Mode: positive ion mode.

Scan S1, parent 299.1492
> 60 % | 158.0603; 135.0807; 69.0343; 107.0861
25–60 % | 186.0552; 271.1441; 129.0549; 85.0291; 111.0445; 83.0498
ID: Small ions: 107.0861 C8H11+, 85.0291 C4H5O2+. Formula candidates: C16H19N4O2+ 0.30. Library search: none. Eluted at 115 s.

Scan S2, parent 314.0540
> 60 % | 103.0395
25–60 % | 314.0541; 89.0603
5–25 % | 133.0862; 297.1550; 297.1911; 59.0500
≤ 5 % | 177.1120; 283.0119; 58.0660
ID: Small ions: 103.0395 C4H7O3+, 89.0603 C4H9O2+, 59.0500 C3H7O+. Formula candidates: C11H13N3O6P+ 0.27. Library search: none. Eluted at 102 s.

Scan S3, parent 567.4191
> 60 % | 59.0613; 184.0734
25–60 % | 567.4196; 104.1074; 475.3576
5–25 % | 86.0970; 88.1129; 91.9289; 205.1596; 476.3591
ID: Small ions: 104.1074 C5H14NO+, 88.1129 C5H14N+, 86.0970 C5H12N+, 59.0613 C2H7N2+. Formula: undetermined. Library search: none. Eluted at 242 s.

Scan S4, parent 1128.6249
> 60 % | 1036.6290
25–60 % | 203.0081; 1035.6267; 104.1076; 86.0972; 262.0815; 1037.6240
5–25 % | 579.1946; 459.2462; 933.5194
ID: Small ions: 104.1076 C5H14NO+, 86.0972 C5H12N+. Formula: undetermined. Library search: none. Eluted at 232 s.

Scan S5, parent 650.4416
> 60 % | 184.0736
5–25 % | 86.0972 [C5H12N+]; 59.0612; 650.4377 [C33H65NO9P+ precursor]; 91.9338; 102.1283 [C6H16N+]; 124.9998 [C2H6O4P+]; 91.9277; 103.0395 [C4H7O3+]; 60.0816 [C3H10N+]
ID: Ion formula probably C33H65NO9P+. Class: Glycerophospholipids. Eluted at 270 s.

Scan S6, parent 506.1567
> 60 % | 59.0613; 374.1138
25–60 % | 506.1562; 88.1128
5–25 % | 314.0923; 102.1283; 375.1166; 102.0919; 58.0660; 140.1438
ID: Losses from the precursor: C5H8O4 to 374.1138. Small ions: 140.1438 C9H18N+, 102.1283 C6H16N+, 88.1128 C5H14N+, 59.0613 C2H7N2+, 58.0660 C3H8N+. Formula: undetermined. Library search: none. Eluted at 114 s.

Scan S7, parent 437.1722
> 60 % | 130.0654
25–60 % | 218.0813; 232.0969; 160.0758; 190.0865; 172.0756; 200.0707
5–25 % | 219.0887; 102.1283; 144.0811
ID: Reads as metal adduct ion. Eluted at 105 s.

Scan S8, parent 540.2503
> 60 % | 103.0395 [C4H7O3+]
25–60 % | 315.1279 [C17H25Cl2O+]
5–25 % | 59.0612; 89.0604; 73.0292 [C3H5O2+]; 91.9293; 540.2501 [C25H44Cl2NO7+ precursor]; 71.0864 [C5H11+]; 102.0556
≤ 5 % | 104.1076
ID: Ion formula probably C25H44Cl2NO7+. Eluted at 270 s.

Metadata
Sample origin: Homo sapiens
Instrument: Q-Exactive
Study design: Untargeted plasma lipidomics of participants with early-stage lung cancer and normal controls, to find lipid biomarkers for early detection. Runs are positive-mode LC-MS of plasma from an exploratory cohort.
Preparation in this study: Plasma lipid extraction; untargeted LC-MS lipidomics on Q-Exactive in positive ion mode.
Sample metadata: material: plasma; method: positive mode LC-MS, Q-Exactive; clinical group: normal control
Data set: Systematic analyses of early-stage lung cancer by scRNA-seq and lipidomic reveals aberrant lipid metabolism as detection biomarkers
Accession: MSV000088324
